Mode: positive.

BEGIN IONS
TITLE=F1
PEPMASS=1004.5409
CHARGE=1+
229.1545 100 C11H21N2O3+
271.1398 67 C11H19N4O4+
187.1441 40 C9H19N2O2+
172.0716 32 C6H10N3O3+
285.1556 30 C12H21N4O4+
215.1388 29 C10H19N2O3+
386.2028 28
72.0809 28 C4H10N+
86.0965 25 C5H12N+
70.0652 23 C4H8N+
END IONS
Ion formula probably C46H74N11O14+. Class: Polypeptides. RT = 3.5 min

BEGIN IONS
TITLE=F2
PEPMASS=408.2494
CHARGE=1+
136.0756 100 C8H10NO+
86.0964 70 C5H12N+
249.1596 57 C14H21N2O2+
120.0807 8 C8H10N+
245.1860 4 C12H25N2O3+
250.1626 3
137.0793 3
277.1538 2
END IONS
Tentatively Tyr-Leu-Ile, CCC(C)C(NC(=O)C(CC(C)C)NC(=O)C(N)Cc1ccc(O)cc1)C(=O)O or a related isomer (C21H33N3O5, [M+H]+). RT = 3.5 min.
Candidates for C21H33N3O5 [M+H]+, with the chance of each: 4% Tyr-Leu-Leu, CC(C)CC(NC(=O)C(CC(C)C)NC(=O)C(N)Cc1ccc(O)cc1)C(=O)O; 4% Tyr-Leu-Ile, CCC(C)C(NC(=O)C(CC(C)C)NC(=O)C(N)Cc1ccc(O)cc1)C(=O)O; 3% Neurotensin 11-13, CCC(C)C(NC(=O)C(N)Cc1ccc(O)cc1)C(=O)NC(CC(C)C)C(=O)O; 3% Leu-Tyr-Ile, CCC(C)C(NC(=O)C(Cc1ccc(O)cc1)NC(=O)C(N)CC(C)C)C(=O)O; 86% none of these

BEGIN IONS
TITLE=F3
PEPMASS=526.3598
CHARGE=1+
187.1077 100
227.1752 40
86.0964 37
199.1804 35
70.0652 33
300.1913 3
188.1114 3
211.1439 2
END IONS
Small ions: 86.0964 C5H12N+, 70.0652 C4H8N+. Often a marker: 86.0964 (leucine or isoleucine immonium), 70.0652 (proline immonium); isomers are possible. No formula scored well. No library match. RT = 3.5 min

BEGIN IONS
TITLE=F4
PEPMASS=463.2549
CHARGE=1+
86.0964 100 C5H12N+
116.0706 25 C5H10NO2+
217.0970 12 C12H13N2O2+
120.0808 10 C8H10N+
235.1075 10 C12H15N2O3+
207.1126 8 C11H15N2O2+
229.1550 5 C11H21N2O3+
70.0652 4 C4H8N+
128.1071 3
87.0997 2
END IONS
Ion formula probably C23H35N4O6+. RT = 3.5 min

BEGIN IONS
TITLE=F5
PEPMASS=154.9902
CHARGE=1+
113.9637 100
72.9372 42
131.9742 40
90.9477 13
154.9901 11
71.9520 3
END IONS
Reads as inorganic or metal-containing ion. RT = 3.5 min

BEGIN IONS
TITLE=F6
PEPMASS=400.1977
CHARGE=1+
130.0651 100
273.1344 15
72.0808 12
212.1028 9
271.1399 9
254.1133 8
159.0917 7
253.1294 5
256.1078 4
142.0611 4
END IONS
Formula candidates: C20H26N5O4+ (score 0.66, explains 91%). The first would be C20H25N5O4 as [M+H]+. Under C20H26N5O4+: main product ions: 273.1344 C14H17N4O2+, 271.1399 C11H19N4O4+, 256.1078 C14H14N3O2+, 254.1133 C11H16N3O4+, 253.1294 C11H17N4O3+, 212.1028 C9H14N3O3+, 159.0917 C10H11N2+, 130.0651 C9H8N+, 72.0808 C4H10N+. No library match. RT = 3.6 min

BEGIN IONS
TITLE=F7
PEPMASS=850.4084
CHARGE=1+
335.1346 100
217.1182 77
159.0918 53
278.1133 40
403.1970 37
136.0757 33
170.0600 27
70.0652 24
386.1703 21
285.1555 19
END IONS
Small ions: 159.0918 C10H11N2+, 136.0757 C8H10NO+, 70.0652 C4H8N+. Often a marker: 159.0918 (tryptophan immonium), 136.0757 (tyrosine immonium), 70.0652 (proline immonium); isomers are possible. No formula scored well. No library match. RT = 3.6 min

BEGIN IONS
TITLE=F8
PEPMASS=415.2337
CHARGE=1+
183.1491 100 C10H19N2O+
70.0652 83 C4H8N+
211.1439 16 C11H19N2O2+
86.0964 16 C5H12N+
205.0970 13 C11H13N2O2+
188.0705 10 C11H10NO2+
318.1806 6 C17H24N3O3+ (C5H7NO lost)
184.1527 5
159.0918 3
END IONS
Tentatively CCC(C)C(NC(=O)C1CCCN1)C(=O)NC(Cc1c[nH]c2ccccc12)C(=O)O or a related isomer (C22H30N4O4, [M+H]+). RT = 3.6 min.
Candidates for C22H30N4O4 [M+H]+, with the chance of each: 23% CC(C)CC(NC(=O)C1CCCN1)C(=O)NC(Cc1c[nH]c2ccccc12)C(=O)O; 10% CCC(C)C(NC(=O)C1CCCN1)C(=O)NC(Cc1c[nH]c2ccccc12)C(=O)O; 67% none of these

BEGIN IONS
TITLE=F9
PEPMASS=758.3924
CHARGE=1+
213.0869 100 C9H13N2O4+
86.0964 54 C5H12N+
326.1707 30 C15H24N3O5+
70.0653 25 C4H8N+
231.1702 14 C11H23N2O3+
298.1396 11 C13H20N3O5+
185.0919 10 C8H13N2O3+
443.2491 10
298.1760 10 C14H24N3O4+
229.1182 8 C10H17N2O4+
END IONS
Likely formula C33H55N7O13 ([M+H]+, ion C33H56N7O13+). RT = 3.6 min

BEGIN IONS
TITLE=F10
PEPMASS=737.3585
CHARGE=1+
737.3571 100 C34H50N8NaO9+ precursor
380.2517 72 C18H35N3NaO4+
507.2690 72
650.3265 70 C31H45N7NaO7+ (C3H5NO2 lost)
675.3582 40 C33H48N8NaO6+ (CH2O3 lost)
86.0965 22 C5H12N+
70.0652 20 C4H8N+
719.3460 18
267.1679 17
408.1987 16
END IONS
Likely formula C34H50N8O9 ([M+Na]+, ion C34H50N8NaO9+). Class: Polypeptides. This ion alone may not settle the call. RT = 3.6 min

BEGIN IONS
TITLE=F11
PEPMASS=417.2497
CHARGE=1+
86.0964 100 C5H12N+
185.1648 99 C10H21N2O+
188.0706 68 C11H10NO2+
72.0808 42 C4H10N+
205.0971 21 C11H13N2O2+
159.0918 8 C10H11N2+
213.1595 8 C11H21N2O2+
318.1806 5 C17H24N3O3+ (C5H9NO lost)
186.1685 4
189.0737 3
END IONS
Tentatively CCC(C)C(N)C(=O)NC(C(=O)NC(Cc1c[nH]c2ccccc12)C(=O)O)C(C)C or a related isomer (C22H32N4O4, [M+H]+). Class: Polypeptides. RT = 3.6 min.
Candidates for C22H32N4O4 [M+H]+, with the chance of each: 15% CCC(C)C(N)C(=O)NC(C(=O)NC(Cc1c[nH]c2ccccc12)C(=O)O)C(C)C; 8% CCC(C)C(NC(=O)C(N)C(C)C)C(=O)NC(Cc1c[nH]c2ccccc12)C(=O)O; 8% CC(C)CC(N)C(=O)NC(C(=O)NC(Cc1c[nH]c2ccccc12)C(=O)O)C(C)C; 69% none of these

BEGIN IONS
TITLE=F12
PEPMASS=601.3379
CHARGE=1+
229.1545 100 C11H21N2O3+
242.1496 73 C11H20N3O3+
86.0964 57 C5H12N+
70.0652 35 C4H8N+
131.1178 25 C6H15N2O+
225.1232 18 C11H17N2O3+
360.1947 10
104.0528 8 C4H10NS+
229.1037 5
201.1055 5 C9H17N2OS+
END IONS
Ion formula probably C27H49N6O7S+. RT = 3.6 min.
Candidates for C27H48N6O7S [M+H]+, with the chance of each: 11% CCC(C)C(N)C(=O)NCC(=O)NC(CCSC)C(=O)NC(C)C(=O)N1CCCC1C(=O)NC(C(=O)O)C(C)CC; 89% none of these

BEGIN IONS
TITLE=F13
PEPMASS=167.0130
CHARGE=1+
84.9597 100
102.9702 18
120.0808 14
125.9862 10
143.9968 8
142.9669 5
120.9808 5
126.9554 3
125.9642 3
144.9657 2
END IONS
Probably not a sample metabolite as such: calcium adduct ion, CaC5H7N2O2+. RT = 3.6 min

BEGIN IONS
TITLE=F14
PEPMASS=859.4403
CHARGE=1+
173.1284 100 C8H17N2O2+
201.1232 95 C9H17N2O3+
213.0869 91 C9H13N2O4+
344.1812 83 C15H26N3O6+
70.0652 80 C4H8N+
86.0964 50 C5H12N+
385.1714 49
316.1499 35 C13H22N3O6+
203.0661 29 C7H11N2O5+
241.1908 25 C13H25N2O2+
END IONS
Likely formula C37H62N8O15 ([M+H]+, ion C37H63N8O15+). RT = 3.6 min

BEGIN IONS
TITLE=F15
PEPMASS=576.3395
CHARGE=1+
203.1025 100 C8H15N2O4+
233.1648 49 C14H21N2O+
70.0652 48 C4H8N+
261.1596 35 C15H21N2O2+
86.0964 34 C5H12N+
120.0808 16 C8H10N+
211.1442 5 C11H19N2O2+
183.1491 5 C10H19N2O+
316.1866 5 C14H26N3O5+
204.1062 4
END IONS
Likely formula C29H45N5O7 ([M+H]+, ion C29H46N5O7+). RT = 3.6 min.
Candidates for C29H45N5O7 [M+H]+, with the chance of each: 8% CCC(C)C(NC(=O)C(N)Cc1ccccc1)C(=O)NC(CC(C)C)C(=O)N1CCCC1C(=O)NC(CO)C(=O)O (in silico); 6% CCC(C)C(NC(=O)C(CC(C)C)NC(=O)C(N)Cc1ccccc1)C(=O)N1CCCC1C(=O)NC(CO)C(=O)O (in silico); 86% none of these

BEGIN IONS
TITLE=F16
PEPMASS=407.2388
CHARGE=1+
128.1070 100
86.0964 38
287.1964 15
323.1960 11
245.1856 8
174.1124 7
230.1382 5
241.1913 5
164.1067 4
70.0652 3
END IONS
Formula candidates: C18H35N2O8+ (score 0.71, explains 95%). Under C18H35N2O8+: peaks explained: 323.1960 C17H27N2O4+, 287.1964 C14H27N2O4+, 245.1856 C12H25N2O3+, 241.1913 C13H25N2O2+, 230.1382 C11H20NO4+, 174.1124 C8H16NO3+, 164.1067 C10H14NO+, 128.1070 C7H14NO+, 86.0964 C5H12N+. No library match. RT = 3.6 min

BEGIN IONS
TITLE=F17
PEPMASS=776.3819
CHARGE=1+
215.1389 100 C10H19N2O3+
343.1398 76 C17H19N4O4+
273.1345 59 C14H17N4O2+
301.1294 55 C15H17N4O3+
130.0651 54 C9H8N+
159.0917 50 C10H11N2+
258.1124 49 C15H16NO3+
315.1448 47 C16H19N4O3+
297.1340 45
72.0809 38 C4H10N+
END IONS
Ion formula probably C36H54N7O12+. RT = 3.7 min

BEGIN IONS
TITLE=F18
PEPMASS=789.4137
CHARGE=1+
70.0653 100 C4H8N+
360.1551 89 C18H22N3O5+
169.0972 73 C8H13N2O2+
141.1021 68 C7H13N2O+
417.1764 62
573.3028 59
217.1335 57 C13H17N2O+
120.0808 45 C8H10N+
86.0964 38 C5H12N+
502.2661 37 C25H36N5O6+
END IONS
Ion formula probably C37H57N8O11+. RT = 3.7 min

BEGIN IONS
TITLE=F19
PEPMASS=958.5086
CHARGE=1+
213.0869 100 C9H13N2O4+
201.1232 49 C9H17N2O3+
326.1706 42 C15H24N3O5+
173.1284 41 C8H17N2O2+
86.0964 35 C5H12N+
385.1713 29
443.2498 21
70.0652 20 C4H8N+
316.1499 19 C13H22N3O6+
231.1702 17 C11H23N2O3+
END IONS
Ion formula probably C42H72N9O16+. RT = 3.8 min

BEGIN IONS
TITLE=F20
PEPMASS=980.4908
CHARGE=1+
665.3477 100
980.4904 66 C42H71N9NaO16+ precursor
750.3272 62
881.4199 43 C37H62N8NaO15+ (C5H9NO lost)
566.2799 31
678.3440 27
435.1841 20
768.3377 15
453.1951 14
652.3223 11 C22H47N9NaO12+
END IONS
Ion formula probably C42H71N9NaO16+. RT = 3.8 min

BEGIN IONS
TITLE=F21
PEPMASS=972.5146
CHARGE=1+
301.1293 100 C15H17N4O3+
215.1389 71 C10H19N2O3+
86.0964 71 C5H12N+
159.0918 68 C10H11N2+
273.1346 62 C14H17N4O2+
246.1083 58 C9H16N3O5+
400.1971 49
228.0979 45 C9H14N3O4+
228.1338 44 C10H18N3O3+
456.2105 38 C20H26N9O4+
END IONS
Ion formula probably C45H70N11O13+. RT = 3.8 min

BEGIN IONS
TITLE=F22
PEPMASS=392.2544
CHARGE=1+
86.0964 100 C5H12N+
120.0808 59 C8H10N+
233.1648 40 C14H21N2O+
199.1805 21 C11H23N2O+
245.1863 2
149.0232 2
END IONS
Tentatively Leu-Leu-Phe, CC(C)CC(N)C(=O)NC(CC(C)C)C(=O)NC(Cc1ccccc1)C(=O)O or a related isomer (C21H33N3O4, [M+H]+). Class: Polypeptides. RT = 3.8 min.
Candidates for C21H33N3O4 [M+H]+, with the chance of each: 21% Leu-Leu-Phe, CC(C)CC(N)C(=O)NC(CC(C)C)C(=O)NC(Cc1ccccc1)C(=O)O; 5% Ile-Leu-Phe, CCC(C)C(N)C(=O)NC(CC(C)C)C(=O)NC(Cc1ccccc1)C(=O)O; 5% Leu-Ile-Phe, CCC(C)C(NC(=O)C(N)CC(C)C)C(=O)NC(Cc1ccccc1)C(=O)O; 4% Ile-Ile-Phe, CCC(C)C(N)C(=O)NC(C(=O)NC(Cc1ccccc1)C(=O)O)C(C)CC; 65% none of these

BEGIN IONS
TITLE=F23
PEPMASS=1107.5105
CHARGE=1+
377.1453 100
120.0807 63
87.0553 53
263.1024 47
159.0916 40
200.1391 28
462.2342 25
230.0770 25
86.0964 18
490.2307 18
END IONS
Small ions: 159.0916 C10H11N2+, 120.0807 C8H10N+, 87.0553 C3H7N2O+, 86.0964 C5H12N+. Often a marker: 159.0916 (tryptophan immonium), 120.0807 (phenylalanine immonium), 86.0964 (leucine or isoleucine immonium); isomers are possible. No formula scored well. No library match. RT = 3.8 min

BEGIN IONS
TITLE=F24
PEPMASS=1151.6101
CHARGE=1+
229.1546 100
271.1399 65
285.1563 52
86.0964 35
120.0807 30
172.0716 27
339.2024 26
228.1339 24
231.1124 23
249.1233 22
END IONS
Small ions: 172.0716 C6H10N3O3+, 120.0807 C8H10N+, 86.0964 C5H12N+. Often a marker: 120.0807 (phenylalanine immonium), 86.0964 (leucine or isoleucine immonium); isomers are possible. No formula scored well. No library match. RT = 3.9 min

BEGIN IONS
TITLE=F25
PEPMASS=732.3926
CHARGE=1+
276.1341 100 C14H18N3O3+
70.0652 95 C4H8N+
120.0807 84 C8H10N+
344.1812 52 C15H26N3O6+
213.0868 51 C9H13N2O4+
165.1023 41 C9H13N2O+
169.0970 28 C8H13N2O2+
259.1075 25 C14H15N2O3+
141.1021 24 C7H13N2O+
360.1552 19 C18H22N3O5+
END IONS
Ion formula probably C35H54N7O10+. RT = 3.9 min.
Candidates for C35H53N7O10 [M+H]+, with the chance of each: 16% CC(C)CC(N)C(=O)N1CCCC1C(=O)NC(Cc1ccccc1)C(=O)NC(CC(=O)O)C(=O)NC(CCC(N)=O)C(=O)NC(CC(C)C)C(=O)O; 8% CCC(C)C(NC(=O)CNC(=O)C(CC(=O)O)NC(=O)C(Cc1ccccc1)NC(=O)C1CCCN1C(=O)C(C)N)C(=O)NC(CC(C)C)C(=O)O; 4% CC(C)CC(NC(=O)C1CCCN1C(=O)C1CCCN1C(=O)C(CO)NC(=O)C(Cc1ccccc1)NC(=O)C(NC(=O)C(C)N)C(C)O)C(=O)O; 3% CC(C)CC(N)C(=O)N1CCCC1C(=O)NC(Cc1ccccc1)C(=O)NC(CC(N)=O)C(=O)NC(CCC(=O)O)C(=O)NC(CC(C)C)C(=O)O; 69% none of these

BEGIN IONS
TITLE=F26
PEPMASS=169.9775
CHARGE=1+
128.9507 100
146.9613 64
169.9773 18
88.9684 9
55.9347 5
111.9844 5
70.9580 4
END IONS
Reads as inorganic or metal-containing ion. RT = 3.9 min

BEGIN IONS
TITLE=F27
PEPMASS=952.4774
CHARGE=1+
360.1548 100 C18H22N3O5+
70.0652 84 C4H8N+
417.1765 80
217.1334 58 C13H17N2O+
502.2658 58
245.1283 39 C14H17N2O2+
530.2596 23
86.0965 22 C5H12N+
286.1392 21 C12H20N3O5+
434.2040 15
END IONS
Likely formula C46H65N9O13 ([M+H]+, ion C46H66N9O13+). RT = 3.9 min

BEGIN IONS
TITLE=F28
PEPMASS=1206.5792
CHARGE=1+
377.1453 100 C17H21N4O6+
120.0808 60 C8H10N+
263.1024 46 C13H15N2O4+
159.0917 46 C10H11N2+
87.0553 42 C3H7N2O+
301.1138 31 C11H17N4O6+
230.0770 28 C8H12N3O5+
200.1394 27 C9H18N3O2+
462.2341 25
490.2293 22
END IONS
Ion formula probably C56H80N13O17+. RT = 4.0 min

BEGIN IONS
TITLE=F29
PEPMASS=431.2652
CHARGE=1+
272.1754 100 C16H22N3O+
255.1489 67 C16H19N2O+
159.0917 62 C10H11N2+
187.0865 35 C11H11N2O+
170.0600 33 C11H8NO+
200.1432 33 C14H18N+
227.1541 25 C15H19N2+
130.0651 25 C9H8N+
86.0964 25 C5H12N+
141.1022 12 C7H13N2O+
END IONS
Tentatively CCC(C)C(NC(=O)C(N)Cc1c[nH]c2ccccc12)C(=O)NC(CC(C)C)C(=O)O or a related isomer (C23H34N4O4, [M+H]+). RT = 4.0 min.
Candidates for C23H34N4O4 [M+H]+, with the chance of each: 13% CCC(C)C(NC(=O)C(N)Cc1c[nH]c2ccccc12)C(=O)NC(CC(C)C)C(=O)O; 11% CCC(C)C(NC(=O)C(CC(C)C)NC(=O)C(N)Cc1c[nH]c2ccccc12)C(=O)O; 9% CCC(C)C(NC(=O)C(NC(=O)C(N)Cc1c[nH]c2ccccc12)C(C)CC)C(=O)O; 9% CC(C)CC(NC(=O)C(CC(C)C)NC(=O)C(N)Cc1c[nH]c2ccccc12)C(=O)O; 58% none of these

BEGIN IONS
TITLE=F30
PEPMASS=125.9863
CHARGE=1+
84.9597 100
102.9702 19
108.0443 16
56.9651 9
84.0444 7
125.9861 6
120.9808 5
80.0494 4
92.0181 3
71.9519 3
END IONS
Probably not a sample metabolite as such: calcium adduct ion, CaC3H4NO2+. RT = 4.0 min

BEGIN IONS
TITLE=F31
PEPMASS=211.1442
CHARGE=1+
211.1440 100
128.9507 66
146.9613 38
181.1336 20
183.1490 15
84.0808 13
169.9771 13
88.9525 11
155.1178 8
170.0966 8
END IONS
Ion formula probably C11H19N2O2+. This ion alone may not settle the call. RT = 4.0 min

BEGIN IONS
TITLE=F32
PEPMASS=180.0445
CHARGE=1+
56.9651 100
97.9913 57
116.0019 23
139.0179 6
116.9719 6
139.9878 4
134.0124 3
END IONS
Probably not a sample metabolite as such: calcium adduct ion, CaC6H10N3O+. RT = 4.1 min

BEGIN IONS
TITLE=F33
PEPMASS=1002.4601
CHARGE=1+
86.0964 100 C5H12N+
223.1075 86
120.0808 76 C8H10N+
136.0758 72 C8H10NO+
320.1240 69
291.1697 54 C16H23N2O3+
251.1017 51 C12H15N2O4+
319.1655 45
263.1028 44
286.1394 40
END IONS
Ion formula probably C46H68N9O14S+. RT = 4.1 min

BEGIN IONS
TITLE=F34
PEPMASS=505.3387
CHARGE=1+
86.0964 100 C5H12N+
120.0808 41 C8H10N+
233.1650 38 C14H21N2O+
199.1803 23 C11H23N2O+
261.1588 12 C15H21N2O2+
227.1749 11 C12H23N2O2+
245.1866 6 C12H25N2O3+
279.1707 4 C15H23N2O3+
70.0652 3
215.1273 3
END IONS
Tentatively CC(C)CC(N)C(=O)NC(CC(C)C)C(=O)NC(CC(C)C)C(=O)NC(Cc1ccccc1)C(=O)O or a related isomer (C27H44N4O5, [M+H]+). Class: Polypeptides. RT = 4.1 min.
Candidates for C27H44N4O5 [M+H]+, with the chance of each: 16% CC(C)CC(N)C(=O)NC(CC(C)C)C(=O)NC(CC(C)C)C(=O)NC(Cc1ccccc1)C(=O)O; 6% CCC(C)C(N)C(=O)NC(C(=O)NC(C(=O)NC(Cc1ccccc1)C(=O)O)C(C)CC)C(C)CC; 78% none of these

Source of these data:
Source given for the study: Mammalia
Acquired on: Q Exactive
Preparation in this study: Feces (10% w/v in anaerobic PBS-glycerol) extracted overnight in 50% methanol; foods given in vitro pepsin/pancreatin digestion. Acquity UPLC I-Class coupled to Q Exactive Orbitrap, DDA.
Run details: method: LC-MS/MS, Q Exactive, DDA; material: in vitro digested food; extract: 50% methanol
Study: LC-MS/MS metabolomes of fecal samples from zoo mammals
